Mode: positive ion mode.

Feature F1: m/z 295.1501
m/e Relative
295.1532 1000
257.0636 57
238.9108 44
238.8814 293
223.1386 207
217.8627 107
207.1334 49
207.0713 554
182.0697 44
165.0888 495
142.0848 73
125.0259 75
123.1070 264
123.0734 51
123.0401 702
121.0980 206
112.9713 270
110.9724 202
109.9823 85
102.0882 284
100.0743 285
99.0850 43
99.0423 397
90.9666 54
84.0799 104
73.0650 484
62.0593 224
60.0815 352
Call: By mass alone: 84.0799 C5H10N+, 73.0650 C4H9O+, 62.0593 C2H8NO+, 60.0815 C3H10N+. No confident formula. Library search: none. Retention 12.3 min.

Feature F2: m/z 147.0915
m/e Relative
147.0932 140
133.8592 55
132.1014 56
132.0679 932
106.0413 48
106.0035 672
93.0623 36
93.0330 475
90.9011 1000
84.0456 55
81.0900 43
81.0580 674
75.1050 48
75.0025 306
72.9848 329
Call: C9H11N2+; most likely C9H10N2 as [M+H]+. No structure assigned. Much of the strong signal is not assigned to this ion. Retention 12.4 min.

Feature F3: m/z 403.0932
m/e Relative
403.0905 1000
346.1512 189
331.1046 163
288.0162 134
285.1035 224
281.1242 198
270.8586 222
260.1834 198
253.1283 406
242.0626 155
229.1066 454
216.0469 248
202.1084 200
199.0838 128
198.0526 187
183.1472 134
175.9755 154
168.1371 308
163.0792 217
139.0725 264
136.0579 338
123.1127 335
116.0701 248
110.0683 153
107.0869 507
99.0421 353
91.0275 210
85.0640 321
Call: Ion formula probably C17H20N2NaO6S+. Another ion of the same compound would help confirm this. Estimated probability 0.62. Retention 12.4 min.
Peak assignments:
  85.0640 C5H9O+
  91.0275 C3H4N2Na+
  99.0421 C3H8NaO2+
  116.0701 C5H10NO2+
  139.0725 C6H12NaO2+
  163.0792 C7H15O2S+
  198.0526 C10H9NNaO2+
  199.0838 C10H12N2NaO+
  202.1084 C9H16NO4+
  229.1066 C11H17O5+
  285.1035 C14H18N2NaOS+
  288.0162 C11H9N2NaO4S+•
  331.1046 C17H17NO6+•
  403.0905 C17H20N2NaO6S+ (precursor)

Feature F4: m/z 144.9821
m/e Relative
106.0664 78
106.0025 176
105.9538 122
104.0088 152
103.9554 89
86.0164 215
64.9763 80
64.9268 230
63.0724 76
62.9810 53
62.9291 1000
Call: Reads as inorganic or metal-containing ion. Estimated probability 0.80. Retention 12.3 min.

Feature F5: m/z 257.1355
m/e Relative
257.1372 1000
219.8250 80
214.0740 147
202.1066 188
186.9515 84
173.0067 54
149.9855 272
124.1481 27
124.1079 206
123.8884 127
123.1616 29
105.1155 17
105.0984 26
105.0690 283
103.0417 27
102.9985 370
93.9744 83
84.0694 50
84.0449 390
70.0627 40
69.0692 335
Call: By mass alone: 105.0690 C8H9+, 69.0692 C5H9+. No confident formula. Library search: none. Retention 12.5 min.

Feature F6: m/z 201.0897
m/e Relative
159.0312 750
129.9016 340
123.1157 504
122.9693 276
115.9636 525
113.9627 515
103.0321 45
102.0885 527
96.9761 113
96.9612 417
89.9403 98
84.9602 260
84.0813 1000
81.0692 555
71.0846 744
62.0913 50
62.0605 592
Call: By mass alone: 84.0813 C5H10N+, 81.0692 C6H9+, 62.0605 C2H8NO+. Possible markers: 84.0813 (lysine or pipecolate immonium). No confident formula. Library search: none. Retention 12.4 min.

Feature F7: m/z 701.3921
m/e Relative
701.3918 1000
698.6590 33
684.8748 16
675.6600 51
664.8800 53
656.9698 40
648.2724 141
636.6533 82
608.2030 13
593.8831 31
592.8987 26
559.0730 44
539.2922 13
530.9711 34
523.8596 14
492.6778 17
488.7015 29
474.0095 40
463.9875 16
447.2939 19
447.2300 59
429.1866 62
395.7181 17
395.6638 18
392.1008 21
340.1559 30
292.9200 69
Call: Ion formula probably C30H62NaO16+. Another ion of the same compound would help confirm this. Retention 12.5 min.

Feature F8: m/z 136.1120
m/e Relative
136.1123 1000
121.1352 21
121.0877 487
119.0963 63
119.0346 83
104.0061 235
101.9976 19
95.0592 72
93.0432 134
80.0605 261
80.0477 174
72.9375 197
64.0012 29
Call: The ion is C9H14N+. Retention 12.5 min.

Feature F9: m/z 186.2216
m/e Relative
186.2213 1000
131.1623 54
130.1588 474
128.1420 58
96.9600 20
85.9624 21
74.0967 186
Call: Ion formula probably C12H28N+. This spectrum alone may not be enough to confirm it. Estimated probability 0.76. Retention 12.5 min.
Peak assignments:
  74.0967 C4H12N+
  130.1588 C8H20N+
  186.2213 C12H28N+ (precursor)

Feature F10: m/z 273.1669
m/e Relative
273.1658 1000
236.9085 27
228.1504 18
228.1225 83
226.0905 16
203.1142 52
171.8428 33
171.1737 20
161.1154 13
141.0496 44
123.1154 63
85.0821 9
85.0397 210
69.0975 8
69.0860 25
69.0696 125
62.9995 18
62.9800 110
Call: By mass alone: 85.0397 C3H5N2O+, 69.0696 C5H9+. No confident formula. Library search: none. Retention 12.5 min.

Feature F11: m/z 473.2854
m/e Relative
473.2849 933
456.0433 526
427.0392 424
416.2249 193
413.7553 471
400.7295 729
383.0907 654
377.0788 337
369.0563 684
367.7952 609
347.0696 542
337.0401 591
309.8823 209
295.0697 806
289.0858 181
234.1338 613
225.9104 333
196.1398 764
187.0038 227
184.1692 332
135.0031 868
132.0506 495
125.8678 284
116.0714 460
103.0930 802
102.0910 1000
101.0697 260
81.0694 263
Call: By mass alone: 116.0714 C5H10NO2+, 81.0694 C6H9+. No confident formula. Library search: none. Retention 12.3 min.

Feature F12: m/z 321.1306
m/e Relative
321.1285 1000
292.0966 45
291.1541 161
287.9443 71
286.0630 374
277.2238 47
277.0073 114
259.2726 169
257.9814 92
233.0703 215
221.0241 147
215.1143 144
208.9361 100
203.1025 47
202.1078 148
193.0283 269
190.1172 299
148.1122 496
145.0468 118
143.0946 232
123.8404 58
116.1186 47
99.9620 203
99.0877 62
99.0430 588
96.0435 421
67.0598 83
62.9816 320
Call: By mass alone: 148.1122 C10H14N+, 116.1186 C5H14N3+. No confident formula. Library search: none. Retention 12.4 min.

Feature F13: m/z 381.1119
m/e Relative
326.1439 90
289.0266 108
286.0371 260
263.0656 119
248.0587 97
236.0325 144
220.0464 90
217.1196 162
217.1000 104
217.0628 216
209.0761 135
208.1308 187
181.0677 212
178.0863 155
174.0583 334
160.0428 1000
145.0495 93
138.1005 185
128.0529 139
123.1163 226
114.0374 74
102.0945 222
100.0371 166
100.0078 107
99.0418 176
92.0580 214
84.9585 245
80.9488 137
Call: Ion formula probably C17H21N2O6S+. A better scan would help confirm this. Estimated probability 0.66. Retention 12.4 min.
Peak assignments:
  114.0374 C5H8NS+
  123.1163 C9H15+
  128.0529 C6H10NS+
  145.0495 C6H9O4+
  160.0428 C6H10NO2S+
  174.0583 C7H12NO2S+
  178.0863 C10H12NO2+
  181.0677 C10H13OS+
  209.0761 C6H13N2O6+
  217.0628 C8H13N2O3S+
  217.1000 C9H17N2O2S+
  236.0325 C11H8O6+•
  248.0587 C9H14NO5S+
  263.0656 C12H11N2O5+
  286.0371 C11H12NO6S+

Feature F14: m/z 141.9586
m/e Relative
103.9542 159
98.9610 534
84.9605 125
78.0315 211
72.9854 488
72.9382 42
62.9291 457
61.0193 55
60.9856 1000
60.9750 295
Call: Reads as inorganic or metal-containing ion. Estimated probability 0.65. Retention 12.5 min.

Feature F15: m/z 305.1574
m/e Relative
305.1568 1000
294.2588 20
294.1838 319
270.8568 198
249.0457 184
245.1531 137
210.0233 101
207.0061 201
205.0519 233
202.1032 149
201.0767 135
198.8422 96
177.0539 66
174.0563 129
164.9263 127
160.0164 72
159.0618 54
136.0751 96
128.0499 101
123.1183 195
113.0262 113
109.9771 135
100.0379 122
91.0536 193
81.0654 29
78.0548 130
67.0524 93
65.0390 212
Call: By mass alone: 91.0536 C7H7+, 78.0548 C2H8NO2+, 65.0390 C5H5+. Possible markers: 91.0536 (benzyl or tropylium). No confident formula. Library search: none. Retention 12.4 min.

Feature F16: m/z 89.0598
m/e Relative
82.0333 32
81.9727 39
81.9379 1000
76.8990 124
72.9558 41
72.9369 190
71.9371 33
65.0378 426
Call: Ion formula probably C4H9O2+. Another ion of the same compound would help confirm this. Much of the strong signal is not assigned to this ion. Retention 12.4 min.

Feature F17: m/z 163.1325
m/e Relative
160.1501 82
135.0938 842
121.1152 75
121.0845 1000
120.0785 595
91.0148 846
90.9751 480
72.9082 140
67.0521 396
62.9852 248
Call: The ion is C8H19O3+. A better scan would help confirm this. Much of the strong signal is not assigned to this ion. Retention 12.3 min.

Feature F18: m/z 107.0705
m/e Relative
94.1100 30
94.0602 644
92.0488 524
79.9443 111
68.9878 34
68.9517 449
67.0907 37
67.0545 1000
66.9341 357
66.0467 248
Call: Ion formula probably C4H11O3+. A better scan would help confirm this. Much of the strong signal is not assigned to this ion. Retention 12.4 min.

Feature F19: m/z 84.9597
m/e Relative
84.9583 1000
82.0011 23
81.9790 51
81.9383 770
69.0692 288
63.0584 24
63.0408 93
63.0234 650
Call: Reads as inorganic or metal-containing ion. A better scan would help confirm this. Estimated probability 0.78. Retention 12.5 min.

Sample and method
Species: Homo sapiens
Mass spectrometer: 6540 Q-TOF LC/MS
Treatment: IL-12/IL-18 plus anti-CD3/CD28
Material: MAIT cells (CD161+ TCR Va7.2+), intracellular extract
Time: 16 h
Title: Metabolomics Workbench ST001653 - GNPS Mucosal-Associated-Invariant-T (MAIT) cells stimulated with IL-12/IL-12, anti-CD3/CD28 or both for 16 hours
